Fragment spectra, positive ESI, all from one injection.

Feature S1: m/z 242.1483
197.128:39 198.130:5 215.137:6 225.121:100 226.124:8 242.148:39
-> [M+H]+ of C11H19N3O3; probably CC(C)CC1NC(=O)C(CCC(N)=O)NC1=O or a near isomer. Class: Carboxylic acids and derivatives. Eluted at 1.7 min.
Annotated peaks: m/z 197.128 C10H17N2O2+ | m/z 215.137 C10H19N2O3+ | m/z 225.121 C11H17N2O3+ | m/z 242.148 C11H20N3O3+ (precursor)
Possible structures for C11H19N3O3 [M+H]+ (probability): CC(C)CC1NC(=O)C(CCC(N)=O)NC1=O, p=0.71 | other, p=0.29

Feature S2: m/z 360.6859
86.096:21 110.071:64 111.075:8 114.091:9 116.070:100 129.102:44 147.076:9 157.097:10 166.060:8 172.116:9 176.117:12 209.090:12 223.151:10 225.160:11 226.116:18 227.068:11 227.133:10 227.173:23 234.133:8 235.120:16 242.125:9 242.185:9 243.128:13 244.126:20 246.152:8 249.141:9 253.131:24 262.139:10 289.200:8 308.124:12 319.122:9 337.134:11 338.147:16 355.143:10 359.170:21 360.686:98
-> Fragments with one fitting formula: 116.070 C5H10NO2+, 86.096 C5H12N+. No confident formula. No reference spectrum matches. Eluted at 1.7 min.

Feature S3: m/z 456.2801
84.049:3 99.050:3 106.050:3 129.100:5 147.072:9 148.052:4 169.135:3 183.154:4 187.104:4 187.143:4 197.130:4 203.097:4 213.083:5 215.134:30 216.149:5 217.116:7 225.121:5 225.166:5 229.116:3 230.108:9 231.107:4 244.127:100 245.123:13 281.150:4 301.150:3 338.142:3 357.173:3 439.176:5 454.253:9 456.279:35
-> Ion formula probably C21H38N5O6+. This scan alone may not settle the call. Eluted at 1.7 min.
Annotated peaks: m/z 187.143 C9H19N2O2+ | m/z 197.130 C10H17N2O2+ | m/z 213.083 C4H13N4O6+ | m/z 216.149 C13H18N3+ | m/z 225.166 C17H21+ | m/z 245.123 C9H17N4O4+ | m/z 456.279 C21H38N5O6+ (precursor)

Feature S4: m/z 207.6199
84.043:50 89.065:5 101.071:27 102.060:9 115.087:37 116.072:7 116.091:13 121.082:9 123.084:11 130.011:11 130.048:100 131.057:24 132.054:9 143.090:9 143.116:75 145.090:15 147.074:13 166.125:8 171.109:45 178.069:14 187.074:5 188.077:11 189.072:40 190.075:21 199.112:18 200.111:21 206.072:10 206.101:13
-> No confident formula. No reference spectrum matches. Eluted at 1.8 min.

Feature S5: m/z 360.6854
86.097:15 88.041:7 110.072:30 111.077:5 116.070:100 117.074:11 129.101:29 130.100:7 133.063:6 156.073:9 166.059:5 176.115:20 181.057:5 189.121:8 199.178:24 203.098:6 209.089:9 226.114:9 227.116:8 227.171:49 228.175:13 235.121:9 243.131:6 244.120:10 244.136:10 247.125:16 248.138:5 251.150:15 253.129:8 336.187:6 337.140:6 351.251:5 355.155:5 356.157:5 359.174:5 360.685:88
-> Fragments with one fitting formula: 116.070 C5H10NO2+, 88.041 C3H6NO2+, 86.097 C5H12N+. No confident formula. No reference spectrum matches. Eluted at 1.8 min.

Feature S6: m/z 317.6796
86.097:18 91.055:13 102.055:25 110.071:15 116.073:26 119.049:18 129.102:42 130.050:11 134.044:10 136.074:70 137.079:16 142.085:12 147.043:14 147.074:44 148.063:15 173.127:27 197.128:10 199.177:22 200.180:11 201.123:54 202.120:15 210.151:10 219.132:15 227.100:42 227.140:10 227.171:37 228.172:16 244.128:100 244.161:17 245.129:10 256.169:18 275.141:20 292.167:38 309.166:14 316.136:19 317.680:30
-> Fragments with one fitting formula: 102.055 C4H8NO2+, 86.097 C5H12N+. No confident formula. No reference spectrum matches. Eluted at 1.8 min.

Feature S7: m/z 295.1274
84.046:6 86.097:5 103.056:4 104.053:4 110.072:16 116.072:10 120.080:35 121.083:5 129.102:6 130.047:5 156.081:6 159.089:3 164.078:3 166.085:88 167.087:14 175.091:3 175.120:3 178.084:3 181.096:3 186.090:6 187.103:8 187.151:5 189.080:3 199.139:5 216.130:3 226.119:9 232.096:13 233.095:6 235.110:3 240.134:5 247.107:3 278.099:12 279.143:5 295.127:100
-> [M+H]+ of C14H18N2O5; best candidate, uncertain: Glutamylphenylalanine, NC(CCC(=O)NC(Cc1ccccc1)C(=O)O)C(=O)O. Class: Carboxylic acids and derivatives. Eluted at 1.8 min.
Annotated peaks: m/z 86.097 C5H12N+ | m/z 116.072 C5H10NO2+ | m/z 120.080 C8H10N+ | m/z 129.102 C6H13N2O+ | m/z 156.081 C11H10N+ | m/z 166.085 C9H12NO2+ | m/z 186.090 C12H12NO+ | m/z 232.096 C13H14NO3+ | m/z 278.099 C14H16NO5+ | m/z 295.127 C14H19N2O5+ (precursor)
Possible structures for C14H18N2O5 [M+H]+ (probability): Glutamylphenylalanine, NC(CCC(=O)NC(Cc1ccccc1)C(=O)O)C(=O)O, p=0.58 | 4-amino-4-[(1-carboxy-2-phenylethyl)carbamoyl]butanoic acid, NC(CCC(=O)O)C(=O)NC(Cc1ccccc1)C(=O)O, p=0.07 | other, p=0.35

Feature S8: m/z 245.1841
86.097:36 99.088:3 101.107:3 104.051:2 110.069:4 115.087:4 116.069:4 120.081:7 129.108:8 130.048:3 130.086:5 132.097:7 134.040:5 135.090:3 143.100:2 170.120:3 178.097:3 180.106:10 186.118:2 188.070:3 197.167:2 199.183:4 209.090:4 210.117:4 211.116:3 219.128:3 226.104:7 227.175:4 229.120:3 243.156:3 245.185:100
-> Likely formula C12H24N2O3 ([M+H]+, ion C12H25N2O3+). Class: Carboxylic acids and derivatives. Eluted at 1.9 min.
Annotated peaks: m/z 86.097 C5H12N+ | m/z 101.107 C5H13N2+ | m/z 104.051 C7H6N+ | m/z 115.087 C5H11N2O+ | m/z 116.069 C5H10NO2+ | m/z 120.081 C8H10N+ | m/z 130.048 C5H8NO3+ | m/z 130.086 C6H12NO2+ | m/z 197.167 C11H21N2O+ | m/z 227.175 C12H23N2O2+ | m/z 245.185 C12H25N2O3+ (precursor)
Possible structures for C12H24N2O3 [M+H]+ (probability): Leucylleucine, CC(C)CC(N)C(=O)NC(CC(C)C)C(=O)O, p=0.07 | H-Leu-Ile-OH, CCC(C)C(NC(=O)C(N)CC(C)C)C(=O)O, p=0.03 | other, p=0.90

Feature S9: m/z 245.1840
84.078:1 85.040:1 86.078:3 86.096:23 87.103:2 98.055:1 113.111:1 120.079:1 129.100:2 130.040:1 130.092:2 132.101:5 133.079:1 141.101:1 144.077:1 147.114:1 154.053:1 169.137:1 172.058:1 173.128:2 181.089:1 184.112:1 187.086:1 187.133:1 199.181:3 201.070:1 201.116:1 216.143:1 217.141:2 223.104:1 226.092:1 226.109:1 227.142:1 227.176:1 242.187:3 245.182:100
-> Tentative formulas, best first: C12H25N2O3+ (49% of fragment height). The first would be C12H24N2O3 as [M+H]+. Under C12H25N2O3+: assigned ions: 227.176 C12H23N2O2+, 199.181 C11H23N2O+, 187.133 C10H19O3+, 173.128 C8H17N2O2+, 147.114 C6H15N2O2+, 141.101 C7H13N2O+, 132.101 C6H14NO2+, 120.079 C8H10N+, 86.096 C5H12N+, 85.040 C3H5N2O+. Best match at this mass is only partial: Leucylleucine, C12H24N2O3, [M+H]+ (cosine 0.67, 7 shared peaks). Eluted at 1.9 min.

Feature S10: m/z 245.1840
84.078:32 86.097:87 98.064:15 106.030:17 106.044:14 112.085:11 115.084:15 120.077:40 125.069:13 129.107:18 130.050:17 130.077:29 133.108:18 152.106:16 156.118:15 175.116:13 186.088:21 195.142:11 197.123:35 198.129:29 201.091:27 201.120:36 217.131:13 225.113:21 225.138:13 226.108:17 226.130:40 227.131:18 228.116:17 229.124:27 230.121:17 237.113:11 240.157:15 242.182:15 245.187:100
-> Ion formula C12H25N2O3+; adduct and structure open. This scan alone may not settle the call. Eluted at 2.2 min.

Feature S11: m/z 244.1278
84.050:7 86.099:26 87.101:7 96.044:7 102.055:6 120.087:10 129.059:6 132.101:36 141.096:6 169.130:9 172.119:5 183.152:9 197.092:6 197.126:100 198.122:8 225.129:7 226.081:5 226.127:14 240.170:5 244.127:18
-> Ion formula C10H18N3O4+; adduct and structure open. Eluted at 2.3 min.

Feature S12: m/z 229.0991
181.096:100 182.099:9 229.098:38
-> [M+H]+ of C10H16N2O2S; a weak lead is cyclo(methionylpropyl), CSCCC1NC(=O)C2CCCN2C1=O or something close to it. Eluted at 2.3 min.
Annotated peaks: m/z 181.096 C9H13N2O2+ | m/z 229.098 C10H17N2O2S+ (precursor)
Possible structures for C10H16N2O2S [M+H]+ (probability): cyclo(methionylpropyl), CSCCC1NC(=O)C2CCCN2C1=O, p=0.57 | other, p=0.43

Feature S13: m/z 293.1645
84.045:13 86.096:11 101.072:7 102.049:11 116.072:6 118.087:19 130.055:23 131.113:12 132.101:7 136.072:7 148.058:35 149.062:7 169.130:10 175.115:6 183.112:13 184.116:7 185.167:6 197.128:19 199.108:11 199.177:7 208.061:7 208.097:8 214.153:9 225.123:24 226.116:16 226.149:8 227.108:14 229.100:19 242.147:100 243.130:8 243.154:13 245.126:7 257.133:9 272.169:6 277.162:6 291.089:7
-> Precursor loses C6H10O5 to 131.113. Fragments with one fitting formula: 118.087 C5H12NO2+, 101.072 C4H9N2O+, 86.096 C5H12N+, 84.045 C4H6NO+. No confident formula. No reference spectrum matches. Eluted at 2.4 min.

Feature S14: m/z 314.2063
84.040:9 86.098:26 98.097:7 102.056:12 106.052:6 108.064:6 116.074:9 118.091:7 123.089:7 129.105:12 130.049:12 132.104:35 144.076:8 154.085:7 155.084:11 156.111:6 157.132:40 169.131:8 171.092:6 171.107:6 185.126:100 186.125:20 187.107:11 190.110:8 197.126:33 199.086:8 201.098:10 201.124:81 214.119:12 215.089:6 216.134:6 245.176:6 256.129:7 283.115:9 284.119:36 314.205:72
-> Ion formula C15H28N3O4+; adduct and structure open. Class: Carboxylic acids and derivatives. This scan alone may not settle the call. Eluted at 2.5 min.
Annotated peaks: m/z 86.098 C5H12N+ | m/z 98.097 C6H12N+ | m/z 102.056 C4H8NO2+ | m/z 108.064 C3H10NO3+ | m/z 130.049 C5H8NO3+ | m/z 144.076 C5H10N3O2+ | m/z 154.085 C8H12NO2+ | m/z 155.084 C12H11+ | m/z 157.132 C8H17N2O+ | m/z 171.092 C11H11N2+ | m/z 187.107 C8H15N2O3+ | m/z 201.124 C9H17N2O3+ | m/z 214.119 C9H16N3O3+ | m/z 216.134 C9H18N3O3+ | m/z 245.176 C13H25O4+ | m/z 256.129 C11H18N3O4+ | m/z 314.205 C15H28N3O4+ (precursor)

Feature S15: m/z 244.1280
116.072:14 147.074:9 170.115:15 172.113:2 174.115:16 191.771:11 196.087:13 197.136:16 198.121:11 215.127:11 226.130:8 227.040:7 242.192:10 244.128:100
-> Ion formula probably C10H18N3O4+. This scan alone may not settle the call. Eluted at 2.6 min.

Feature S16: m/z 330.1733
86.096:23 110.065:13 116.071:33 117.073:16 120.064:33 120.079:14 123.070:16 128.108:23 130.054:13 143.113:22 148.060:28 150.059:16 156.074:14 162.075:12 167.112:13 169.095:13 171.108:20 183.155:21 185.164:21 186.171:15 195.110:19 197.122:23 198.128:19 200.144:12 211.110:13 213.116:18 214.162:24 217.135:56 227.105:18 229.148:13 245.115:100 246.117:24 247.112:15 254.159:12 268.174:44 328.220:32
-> Fragments with one fitting formula: 120.064 C4H10NO3+, 116.071 C5H10NO2+, 86.096 C5H12N+. No confident formula. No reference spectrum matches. Eluted at 2.8 min.

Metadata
Sample origin: Staphylococcus saprophyticus
Instrument: maXis
This injection: material: bacterial culture supernatant extract; setting: healthy human skin isolate; medium: Tryptic Soy Broth; extract: methanol
Dataset: Staphylococcus healthy skin isolates
